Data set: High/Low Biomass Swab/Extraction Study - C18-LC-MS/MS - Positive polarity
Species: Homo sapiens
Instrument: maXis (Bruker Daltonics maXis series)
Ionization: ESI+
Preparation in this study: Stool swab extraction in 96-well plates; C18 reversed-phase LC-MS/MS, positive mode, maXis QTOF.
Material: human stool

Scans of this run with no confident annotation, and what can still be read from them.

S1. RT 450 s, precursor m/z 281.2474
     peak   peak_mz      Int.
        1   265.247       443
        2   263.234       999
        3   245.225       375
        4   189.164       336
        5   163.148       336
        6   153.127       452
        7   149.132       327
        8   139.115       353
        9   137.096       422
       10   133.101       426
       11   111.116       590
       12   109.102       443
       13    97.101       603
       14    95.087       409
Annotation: Main product ions: 153.127 C10H17O+, 137.096 C9H13O+, 133.101 C10H13+, 111.116 C8H15+, 109.102 C8H13+, 97.101 C7H13+. Composition C18H33O2+; not identified further. Some main peaks are unassigned, so the spectrum may be mixed.

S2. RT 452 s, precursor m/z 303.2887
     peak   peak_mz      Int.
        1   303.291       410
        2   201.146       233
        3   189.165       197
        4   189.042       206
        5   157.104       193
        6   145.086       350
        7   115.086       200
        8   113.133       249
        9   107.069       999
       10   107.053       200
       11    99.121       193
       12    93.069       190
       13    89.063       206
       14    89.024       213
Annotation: Ion formula probably C18H39O3+. Another ion of the same compound would help confirm this. Some main peaks are unassigned, so the spectrum may be mixed.

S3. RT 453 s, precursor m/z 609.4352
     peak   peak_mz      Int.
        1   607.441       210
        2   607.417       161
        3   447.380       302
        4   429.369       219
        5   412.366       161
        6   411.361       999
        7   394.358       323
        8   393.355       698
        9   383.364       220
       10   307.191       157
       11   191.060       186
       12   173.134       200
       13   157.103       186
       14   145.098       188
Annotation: Fragment formulas: 447.380 C29H51O3+, 429.369 C29H49O2+, 411.361 C29H47O+, 383.364 C28H47+. Ion formula probably C35H61O8+.

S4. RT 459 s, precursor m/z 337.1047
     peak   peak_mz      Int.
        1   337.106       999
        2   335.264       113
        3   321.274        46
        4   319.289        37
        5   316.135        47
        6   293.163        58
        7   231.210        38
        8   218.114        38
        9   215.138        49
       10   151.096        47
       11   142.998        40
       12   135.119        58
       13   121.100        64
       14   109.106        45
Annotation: Ion formula probably C18H18NaO5+. Another ion of the same compound would help confirm this.

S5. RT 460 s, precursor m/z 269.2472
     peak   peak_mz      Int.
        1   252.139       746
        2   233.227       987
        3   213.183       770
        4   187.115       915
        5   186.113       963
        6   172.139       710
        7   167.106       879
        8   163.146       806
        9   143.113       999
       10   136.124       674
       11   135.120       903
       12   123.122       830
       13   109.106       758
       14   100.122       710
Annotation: Assigned ions: 233.227 C17H29+, 213.183 C13H25O2+. Ion formula probably C17H33O2+. Some main peaks are unassigned, so the spectrum may be mixed.

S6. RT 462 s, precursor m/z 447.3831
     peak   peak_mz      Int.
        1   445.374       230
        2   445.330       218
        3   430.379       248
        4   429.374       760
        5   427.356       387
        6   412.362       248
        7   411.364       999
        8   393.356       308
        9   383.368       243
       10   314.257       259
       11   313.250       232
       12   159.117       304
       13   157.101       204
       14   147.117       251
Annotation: Composition C29H51O3+; not identified further.

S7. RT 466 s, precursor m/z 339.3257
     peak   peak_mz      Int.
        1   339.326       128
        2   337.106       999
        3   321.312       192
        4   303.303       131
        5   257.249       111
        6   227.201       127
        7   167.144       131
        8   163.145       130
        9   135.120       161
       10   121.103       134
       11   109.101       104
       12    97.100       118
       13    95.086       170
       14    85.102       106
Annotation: Composition C22H43O2+; not identified further.

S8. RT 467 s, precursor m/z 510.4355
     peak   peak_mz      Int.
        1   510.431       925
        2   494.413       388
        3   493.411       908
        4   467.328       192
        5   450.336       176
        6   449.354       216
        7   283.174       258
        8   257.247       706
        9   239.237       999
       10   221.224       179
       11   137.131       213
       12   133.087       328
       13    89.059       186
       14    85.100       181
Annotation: Neutral losses: NH3 to 493.411. Low-mass fragments fit 89.059 C4H9O2+, 85.100 C6H13+. Commonly read as 89.059 (polyethylene glycol unit), though other structures fit.

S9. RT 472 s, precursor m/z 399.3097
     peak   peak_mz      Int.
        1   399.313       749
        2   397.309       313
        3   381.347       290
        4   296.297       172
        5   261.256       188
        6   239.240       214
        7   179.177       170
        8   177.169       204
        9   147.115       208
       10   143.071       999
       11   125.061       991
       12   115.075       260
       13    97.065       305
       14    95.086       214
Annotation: Ion formula probably C23H43O5+. This scan alone may not settle the call. Some main peaks are unassigned, so the spectrum may be mixed.

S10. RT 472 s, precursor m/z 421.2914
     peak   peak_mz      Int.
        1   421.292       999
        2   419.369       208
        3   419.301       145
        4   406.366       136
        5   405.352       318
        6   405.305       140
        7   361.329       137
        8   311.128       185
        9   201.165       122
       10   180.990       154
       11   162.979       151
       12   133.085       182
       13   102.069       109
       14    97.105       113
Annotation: Ion formula probably C23H42NaO5+. Another ion of the same compound would help confirm this.

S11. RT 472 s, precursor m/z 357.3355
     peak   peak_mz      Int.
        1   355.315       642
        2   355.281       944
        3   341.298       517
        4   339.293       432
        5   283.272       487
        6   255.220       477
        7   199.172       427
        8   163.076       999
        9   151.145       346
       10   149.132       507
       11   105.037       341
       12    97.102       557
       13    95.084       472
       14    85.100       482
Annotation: Composition C22H45O3+; not identified further. This scan alone may not settle the call. Some main peaks are unassigned, so the spectrum may be mixed.

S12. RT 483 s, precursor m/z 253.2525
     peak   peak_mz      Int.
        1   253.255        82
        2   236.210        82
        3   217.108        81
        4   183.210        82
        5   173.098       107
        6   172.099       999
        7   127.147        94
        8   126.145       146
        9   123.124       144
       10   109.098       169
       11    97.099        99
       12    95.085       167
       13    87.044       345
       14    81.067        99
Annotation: Ion formula probably C17H33O+. This scan alone may not settle the call. Some main peaks are unassigned, so the spectrum may be mixed.

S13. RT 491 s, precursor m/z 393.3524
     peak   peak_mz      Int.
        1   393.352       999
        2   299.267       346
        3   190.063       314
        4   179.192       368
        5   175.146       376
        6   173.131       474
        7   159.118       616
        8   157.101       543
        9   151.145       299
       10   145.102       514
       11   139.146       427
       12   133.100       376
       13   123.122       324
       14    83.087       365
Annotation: Ion formula probably C29H45+. Some main peaks are unassigned, so the spectrum may be mixed.

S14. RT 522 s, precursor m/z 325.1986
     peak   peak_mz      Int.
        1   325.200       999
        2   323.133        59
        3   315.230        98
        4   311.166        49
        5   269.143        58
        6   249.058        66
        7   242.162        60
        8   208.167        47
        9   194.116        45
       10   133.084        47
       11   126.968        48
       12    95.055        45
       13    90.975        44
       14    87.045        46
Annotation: Low-mass fragments fit 87.045 C4H7O2+.

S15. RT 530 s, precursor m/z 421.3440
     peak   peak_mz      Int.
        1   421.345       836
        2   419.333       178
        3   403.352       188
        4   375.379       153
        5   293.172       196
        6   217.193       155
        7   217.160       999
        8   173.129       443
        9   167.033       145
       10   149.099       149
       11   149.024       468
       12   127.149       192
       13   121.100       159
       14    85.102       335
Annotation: Low-mass fragments fit 127.149 C9H19+, 85.102 C6H13+.

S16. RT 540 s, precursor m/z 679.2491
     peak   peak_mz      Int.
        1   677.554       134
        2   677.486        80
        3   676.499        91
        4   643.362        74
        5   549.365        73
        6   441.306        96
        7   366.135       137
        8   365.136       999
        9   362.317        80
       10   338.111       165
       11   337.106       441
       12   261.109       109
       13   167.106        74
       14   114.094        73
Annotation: Ion formula probably C35H35N8O5S+.
Ranked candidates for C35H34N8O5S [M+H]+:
- [C-]#[N+]C(=Cc1cc2c(s1)-c1ccc(N(C)CCOC(=O)NCc3ccc(COc4nc(N)nc5nc[nH]c45)cc3)cc1C2(C)C)C(=O)OC: 0.20
- COC(=O)C(C#N)=Cc1cc2c(s1)-c1ccc(N(C)CCOC(=O)NCc3ccc(COc4nc(N)nc5nc[nH]c45)cc3)cc1C2(C)C: 0.09
- not listed: 0.71

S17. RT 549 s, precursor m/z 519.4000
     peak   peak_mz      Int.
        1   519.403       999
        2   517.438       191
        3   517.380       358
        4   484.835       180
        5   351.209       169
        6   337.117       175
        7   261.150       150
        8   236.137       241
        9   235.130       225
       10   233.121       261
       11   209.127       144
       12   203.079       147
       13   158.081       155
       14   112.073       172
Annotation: Ranked ion formulas (unconfirmed): C27H55N2O7+, score 0.17.

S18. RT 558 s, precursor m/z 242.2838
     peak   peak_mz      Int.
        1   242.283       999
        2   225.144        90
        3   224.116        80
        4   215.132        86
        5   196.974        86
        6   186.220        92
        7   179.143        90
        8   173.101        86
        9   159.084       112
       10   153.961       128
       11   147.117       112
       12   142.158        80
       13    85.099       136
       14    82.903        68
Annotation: Ion formula probably C16H36N+. This scan alone may not settle the call.

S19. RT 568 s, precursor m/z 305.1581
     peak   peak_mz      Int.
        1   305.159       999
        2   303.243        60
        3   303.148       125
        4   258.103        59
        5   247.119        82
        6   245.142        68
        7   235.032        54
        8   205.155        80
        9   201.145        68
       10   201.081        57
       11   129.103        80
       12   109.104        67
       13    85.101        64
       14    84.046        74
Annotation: Low-mass fragments fit 85.101 C6H13+, 84.046 C4H6NO+. Commonly read as 84.046 (glutamate or glutamine fragment), though other structures fit.

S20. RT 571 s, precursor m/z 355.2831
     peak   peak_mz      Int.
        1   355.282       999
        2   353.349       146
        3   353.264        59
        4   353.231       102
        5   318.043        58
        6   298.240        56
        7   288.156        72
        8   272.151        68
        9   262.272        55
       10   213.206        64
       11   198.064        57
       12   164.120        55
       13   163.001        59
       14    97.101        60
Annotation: Low-mass fragments fit 97.101 C7H13+.

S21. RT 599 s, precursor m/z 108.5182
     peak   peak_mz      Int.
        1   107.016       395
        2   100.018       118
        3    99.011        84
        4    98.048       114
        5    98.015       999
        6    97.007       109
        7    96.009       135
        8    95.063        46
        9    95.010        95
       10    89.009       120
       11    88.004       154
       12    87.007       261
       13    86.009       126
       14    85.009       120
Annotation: Not annotated.

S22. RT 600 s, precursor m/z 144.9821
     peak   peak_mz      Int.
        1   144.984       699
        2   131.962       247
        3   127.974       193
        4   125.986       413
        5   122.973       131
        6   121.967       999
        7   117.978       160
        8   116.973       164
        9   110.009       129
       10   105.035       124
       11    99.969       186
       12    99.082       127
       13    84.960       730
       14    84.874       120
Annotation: Likely inorganic or metal-containing ion. This scan alone may not settle the call.
